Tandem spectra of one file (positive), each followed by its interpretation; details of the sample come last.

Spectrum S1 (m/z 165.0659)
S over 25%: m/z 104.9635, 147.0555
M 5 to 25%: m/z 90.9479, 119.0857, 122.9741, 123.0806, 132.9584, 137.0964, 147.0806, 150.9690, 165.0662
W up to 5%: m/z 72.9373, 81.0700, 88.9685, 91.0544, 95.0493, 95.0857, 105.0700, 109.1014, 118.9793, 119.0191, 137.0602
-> Ion C8H9N2O2+, likely [M+H]+ of C8H8N2O2; structure open. Estimated probability 0.85. RT 10.4 min.
Fragment ions: m/z 147.0555 C8H7N2O+ (H2O lost) | m/z 165.0662 precursor

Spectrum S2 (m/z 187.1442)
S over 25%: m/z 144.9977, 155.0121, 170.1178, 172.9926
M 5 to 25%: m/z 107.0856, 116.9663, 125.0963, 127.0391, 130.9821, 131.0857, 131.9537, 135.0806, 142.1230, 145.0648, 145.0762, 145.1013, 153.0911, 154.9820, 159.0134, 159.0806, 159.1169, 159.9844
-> Ion C9H19N2O2+, likely [M+H]+ of C9H18N2O2; structure open. RT 10.5 min.

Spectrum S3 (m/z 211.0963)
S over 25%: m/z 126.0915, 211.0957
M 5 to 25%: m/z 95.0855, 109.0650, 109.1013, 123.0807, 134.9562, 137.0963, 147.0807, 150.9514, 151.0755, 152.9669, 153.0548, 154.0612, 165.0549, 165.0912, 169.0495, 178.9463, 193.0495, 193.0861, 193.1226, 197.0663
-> Ion C11H15O4+, likely [M+H]+ of C11H14O4; structure open. RT 10.5 min.

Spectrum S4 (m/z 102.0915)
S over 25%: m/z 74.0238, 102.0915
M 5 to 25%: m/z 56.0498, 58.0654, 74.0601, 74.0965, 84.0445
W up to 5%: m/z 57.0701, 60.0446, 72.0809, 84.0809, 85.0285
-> The ion is C5H12NO+. Estimated probability 1.00. RT 10.5 min.
Fragment ions: m/z 56.0498 C3H6N+ (C2H6O lost) | m/z 57.0701 C4H9+ (CH3NO lost) | m/z 58.0654 C3H8N+ (C2H4O lost) | m/z 72.0809 C4H10N+ (CH2O lost) | m/z 74.0601 C3H8NO+ (C2H4 lost) | m/z 74.0965 C4H12N+ (CO lost) | m/z 102.0915 precursor

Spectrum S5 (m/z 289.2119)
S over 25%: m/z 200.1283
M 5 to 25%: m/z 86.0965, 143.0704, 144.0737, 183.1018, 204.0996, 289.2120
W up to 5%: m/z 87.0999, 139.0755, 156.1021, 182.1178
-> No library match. Formula candidates: C14H29N2O4+ 0.27. Low-mass fragments fit 143.0704 C7H11O3+, 86.0965 C5H12N+. RT 10.5 min.

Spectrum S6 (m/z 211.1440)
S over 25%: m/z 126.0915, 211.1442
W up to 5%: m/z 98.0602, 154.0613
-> Ion C11H19N2O2+, likely [M+H]+ of C11H18N2O2; structure open. Estimated probability 0.85. RT 10.5 min.
Fragment ions: m/z 126.0915 C7H12NO+ (C4H7NO lost) | m/z 211.1442 precursor

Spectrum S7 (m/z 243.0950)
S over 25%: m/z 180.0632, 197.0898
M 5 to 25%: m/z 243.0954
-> Tentatively N(6)-trifluoroacetyl-lysine, NC(CCCCNC(=O)C(F)(F)F)C(=O)O (C8H13F3N2O3, [M+H]+). Estimated probability 0.64. RT 10.6 min.
Candidates for C8H13F3N2O3 [M+H]+, with the chance of each: N(6)-trifluoroacetyl-lysine, NC(CCCCNC(=O)C(F)(F)F)C(=O)O (0.64) | something else (0.36)
Fragment ions: m/z 180.0632 C7H9F3NO+ (CH5NO2 lost) | m/z 197.0898 C7H12F3N2O+ (CH2O2 lost) | m/z 243.0954 precursor

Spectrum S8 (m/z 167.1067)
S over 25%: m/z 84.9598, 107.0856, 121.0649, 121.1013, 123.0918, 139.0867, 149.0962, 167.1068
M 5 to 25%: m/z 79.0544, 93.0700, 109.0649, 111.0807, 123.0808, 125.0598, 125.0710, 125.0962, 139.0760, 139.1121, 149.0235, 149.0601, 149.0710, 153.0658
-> The ion is C10H15O2+. Estimated probability 1.00. RT 10.6 min.
Fragment ions: m/z 79.0544 C6H7+ (C4H8O2 lost) | m/z 93.0700 C7H9+ (C3H6O2 lost) | m/z 107.0856 C8H11+ (C2H4O2 lost) | m/z 109.0649 C7H9O+ (C3H6O lost) | m/z 111.0807 C7H11O+ (C3H4O lost) | m/z 121.0649 C8H9O+ (C2H6O lost) | m/z 121.1013 C9H13+ (CH2O2 lost) | m/z 123.0808 C8H11O+ (C2H4O lost) | m/z 125.0598 C7H9O2+ (C3H6 lost) | m/z 139.0760 C8H11O2+ (C2H4 lost) | m/z 139.1121 C9H15O+ (CO lost) | m/z 149.0962 C10H13O+ (H2O lost) | m/z 167.1068 precursor

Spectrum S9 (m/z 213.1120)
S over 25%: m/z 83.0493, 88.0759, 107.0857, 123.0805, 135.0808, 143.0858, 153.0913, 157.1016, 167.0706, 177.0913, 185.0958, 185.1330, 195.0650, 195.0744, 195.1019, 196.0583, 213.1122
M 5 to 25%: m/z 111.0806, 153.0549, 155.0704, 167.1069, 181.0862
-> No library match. No formula scored well. Losses from the precursor: H2O to 195.1019, 2 H2O to 177.0913, C2H6O to 167.0706, C2H4O2 to 153.0913. Low-mass fragments fit 155.0704 C8H11O3+, 153.0549 C8H9O3+, 135.0808 C9H11O+, 111.0806 C7H11O+, 107.0857 C8H11+, 88.0759 C4H10NO+, 83.0493 C5H7O+. RT 10.7 min.

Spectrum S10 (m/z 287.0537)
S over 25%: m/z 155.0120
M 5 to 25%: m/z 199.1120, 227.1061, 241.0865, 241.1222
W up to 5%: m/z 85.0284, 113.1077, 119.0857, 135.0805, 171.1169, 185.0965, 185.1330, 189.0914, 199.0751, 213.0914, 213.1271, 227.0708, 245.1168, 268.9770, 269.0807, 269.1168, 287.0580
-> Ion C10H12ClN4O4+, likely [M+H]+ of C10H11ClN4O4; structure open. Estimated probability 0.77. RT 10.7 min.
Candidates for C10H11ClN4O4 [M+H]+, with the chance of each: 6-Chloropurine riboside, OCC1OC(n2cnc3c(Cl)ncnc32)C(O)C1O (0.14) | something else (0.86)
Fragment ions: m/z 155.0120 C5H4ClN4+ | m/z 199.0751 C8H12ClN4+ (C2O4 lost)

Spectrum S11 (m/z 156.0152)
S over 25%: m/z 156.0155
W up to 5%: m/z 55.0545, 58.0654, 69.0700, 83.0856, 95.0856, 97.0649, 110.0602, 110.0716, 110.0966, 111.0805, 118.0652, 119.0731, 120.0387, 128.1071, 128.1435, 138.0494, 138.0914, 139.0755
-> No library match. No formula scored well. Losses from the precursor: HCl to 120.0387. RT 10.7 min.

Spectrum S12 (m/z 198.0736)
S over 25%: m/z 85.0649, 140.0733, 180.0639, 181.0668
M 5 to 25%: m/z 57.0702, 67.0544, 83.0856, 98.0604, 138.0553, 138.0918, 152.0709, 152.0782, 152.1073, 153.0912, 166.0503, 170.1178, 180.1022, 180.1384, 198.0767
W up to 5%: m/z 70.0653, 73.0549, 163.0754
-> Ion C9H12NO4+, likely [M+H]+ of C9H11NO4; structure open. Estimated probability 0.71. RT 10.7 min.
Fragment ions: m/z 57.0702 C4H9+ | m/z 67.0544 C5H7+ | m/z 70.0653 C4H8N+ | m/z 83.0856 C6H11+ | m/z 85.0649 C5H9O+ | m/z 98.0604 C5H8NO+ | m/z 138.0553 C7H8NO2+ (C2H4O2 lost) | m/z 152.0709 C8H10NO2+ (CH2O2 lost) | m/z 166.0503 C8H8NO3+ (CH4O lost) | m/z 198.0767 precursor

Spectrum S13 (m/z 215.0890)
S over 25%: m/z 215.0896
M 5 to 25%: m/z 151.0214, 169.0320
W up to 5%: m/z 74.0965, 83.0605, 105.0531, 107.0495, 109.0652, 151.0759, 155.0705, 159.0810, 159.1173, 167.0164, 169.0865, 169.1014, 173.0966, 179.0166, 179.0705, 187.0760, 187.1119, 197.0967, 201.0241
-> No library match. No formula scored well. Low-mass fragments fit 169.1014 C13H13+. RT 10.8 min.

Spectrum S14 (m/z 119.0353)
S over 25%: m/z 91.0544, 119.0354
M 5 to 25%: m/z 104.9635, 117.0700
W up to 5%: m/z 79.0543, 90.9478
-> The ion is C5H3N4+. Another ion of the same compound would help confirm this. RT 10.9 min.

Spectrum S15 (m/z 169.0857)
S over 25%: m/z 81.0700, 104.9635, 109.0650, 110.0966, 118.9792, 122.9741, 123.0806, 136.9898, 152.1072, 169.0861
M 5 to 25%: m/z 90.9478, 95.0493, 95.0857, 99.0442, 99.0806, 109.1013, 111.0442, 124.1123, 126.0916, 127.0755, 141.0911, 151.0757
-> Ion C9H13O3+, likely [M+H]+ of C9H12O3; structure open. Estimated probability 0.74. RT 11.0 min.
Candidates for C9H12O3 [M+H]+, with the chance of each: Salinilactone E, CC(C)C(=O)C12CC1COC2=O (0.14) | 3-methyl-2-(3-oxobutyl)-2H-furan-5-one, CC(=O)CCC1OC(=O)C=C1C (0.07) | CC12CCC(=O)C1CC(=O)OC2 (0.06) | something else (0.73)
Fragment ions: m/z 81.0700 C6H9+ (C3H4O3 lost) | m/z 95.0493 C6H7O+ (C3H6O2 lost) | m/z 95.0857 C7H11+ (C2H2O3 lost) | m/z 99.0442 C5H7O2+ (C4H6O lost) | m/z 99.0806 C6H11O+ (C3H2O2 lost) | m/z 109.0650 C7H9O+ (C2H4O2 lost) | m/z 111.0442 C6H7O2+ (C3H6O lost) | m/z 123.0806 C8H11O+ (CH2O2 lost) | m/z 127.0755 C7H11O2+ (C2H2O lost) | m/z 141.0911 C8H13O2+ (CO lost) | m/z 151.0757 C9H11O2+ (H2O lost) | m/z 169.0861 precursor

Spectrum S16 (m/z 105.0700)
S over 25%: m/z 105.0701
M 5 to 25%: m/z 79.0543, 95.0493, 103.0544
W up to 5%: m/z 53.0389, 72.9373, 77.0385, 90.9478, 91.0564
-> The ion is C8H9+. RT 11.1 min.

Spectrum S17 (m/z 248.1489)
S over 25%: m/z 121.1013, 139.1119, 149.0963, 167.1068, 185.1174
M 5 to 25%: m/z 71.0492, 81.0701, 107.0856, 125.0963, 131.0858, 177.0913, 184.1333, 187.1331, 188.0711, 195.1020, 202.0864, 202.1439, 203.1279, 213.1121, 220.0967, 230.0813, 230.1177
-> Ion C11H22NO5+, likely [M+NH4]+ of C11H18O5; structure open. Estimated probability 0.85. RT 11.1 min.
Fragment ions: m/z 71.0492 C4H7O+ | m/z 81.0701 C6H9+ | m/z 107.0856 C8H11+ | m/z 121.1013 C9H13+ | m/z 125.0963 C8H13O+ | m/z 131.0858 C10H11+ | m/z 139.1119 C9H15O+ | m/z 149.0963 C10H13O+ (CH9NO4 lost) | m/z 167.1068 C10H15O2+ (CH7NO3 lost) | m/z 177.0913 C11H13O2+ (H9NO3 lost) | m/z 184.1333 C10H18NO2+ (CH2O2 + H2O lost) | m/z 185.1174 C10H17O3+ (CH5NO2 lost) | m/z 187.1331 C10H19O3+ (CH3NO2 lost) | m/z 195.1020 C11H15O3+ (2 H2O + NH3 lost) | m/z 202.1439 C10H20NO3+ (CH2O2 lost) | m/z 203.1279 C10H19O4+ (CH3NO lost) | m/z 213.1121 C11H17O4+ (H2O + NH3 lost)

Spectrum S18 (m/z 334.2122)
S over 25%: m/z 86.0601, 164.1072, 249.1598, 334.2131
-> Ion C18H28N3O3+, likely [M+H]+ of C18H27N3O3; structure open. Estimated probability 0.82. RT 11.1 min.
Fragment ions: m/z 86.0601 C4H8NO+ | m/z 164.1072 C10H14NO+ | m/z 249.1598 C14H21N2O2+ (C4H7NO lost) | m/z 334.2131 precursor

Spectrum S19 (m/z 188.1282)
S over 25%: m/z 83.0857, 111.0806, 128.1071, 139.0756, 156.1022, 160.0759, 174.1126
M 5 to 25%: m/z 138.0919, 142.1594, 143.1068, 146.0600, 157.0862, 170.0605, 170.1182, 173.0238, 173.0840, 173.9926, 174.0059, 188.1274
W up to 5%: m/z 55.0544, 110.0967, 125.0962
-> Ion C9H18NO3+, likely [M+H]+ of C9H17NO3; structure open. Estimated probability 0.87. RT 11.1 min.
Fragment ions: m/z 83.0857 C6H11+ | m/z 110.0967 C7H12N+ (C2H6O3 lost) | m/z 111.0806 C7H11O+ (C2H7NO2 lost) | m/z 125.0962 C8H13O+ (CH5NO2 lost) | m/z 128.1071 C7H14NO+ (C2H4O2 lost) | m/z 138.0919 C8H12NO+ (CH6O2 lost) | m/z 139.0756 C8H11O2+ (CH7NO lost) | m/z 143.1068 C8H15O2+ (CH3NO lost) | m/z 156.1022 C8H14NO2+ (CH4O lost) | m/z 157.0862 C8H13O3+ (CH5N lost) | m/z 170.1182 C9H16NO2+ (H2O lost) | m/z 174.1126 C8H16NO3+ (CH2 lost) | m/z 188.1274 precursor

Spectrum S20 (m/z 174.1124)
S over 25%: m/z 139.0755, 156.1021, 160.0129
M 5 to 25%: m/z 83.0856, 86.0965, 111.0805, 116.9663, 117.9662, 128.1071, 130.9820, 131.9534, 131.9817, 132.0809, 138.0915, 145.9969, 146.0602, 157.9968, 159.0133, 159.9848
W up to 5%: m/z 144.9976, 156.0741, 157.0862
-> The ion is C8H16NO3+. Another ion of the same compound would help confirm this. RT 11.1 min.

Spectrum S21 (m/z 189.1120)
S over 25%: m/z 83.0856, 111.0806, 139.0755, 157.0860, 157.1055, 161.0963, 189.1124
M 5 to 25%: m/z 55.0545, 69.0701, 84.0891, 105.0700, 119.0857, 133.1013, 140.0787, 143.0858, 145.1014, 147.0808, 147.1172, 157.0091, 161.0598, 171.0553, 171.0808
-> Tentative composition C9H17O4+. This spectrum alone may not be enough to confirm it. Estimated probability 0.68. RT 11.2 min.
Fragment ions: m/z 55.0545 C4H7+ | m/z 69.0701 C5H9+ | m/z 83.0856 C6H11+ | m/z 105.0700 C8H9+ (CH8O4 lost) | m/z 111.0806 C7H11O+ (C2H6O3 lost) | m/z 139.0755 C8H11O2+ (CH6O2 lost) | m/z 157.0860 C8H13O3+ (CH4O lost) | m/z 189.1124 precursor

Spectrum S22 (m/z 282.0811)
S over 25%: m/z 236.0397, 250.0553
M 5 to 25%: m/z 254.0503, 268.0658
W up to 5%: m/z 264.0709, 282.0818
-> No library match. No formula scored well. Losses from the precursor: CH4O to 250.0553, C2H6O to 236.0397. RT 11.2 min.

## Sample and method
MS platform: Q Exactive HF
Extract: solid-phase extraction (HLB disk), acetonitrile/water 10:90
Setting: river, Luxembourg monitoring
Method: LC-HRMS Q Exactive HF, positive mode
Material: river surface water
Title: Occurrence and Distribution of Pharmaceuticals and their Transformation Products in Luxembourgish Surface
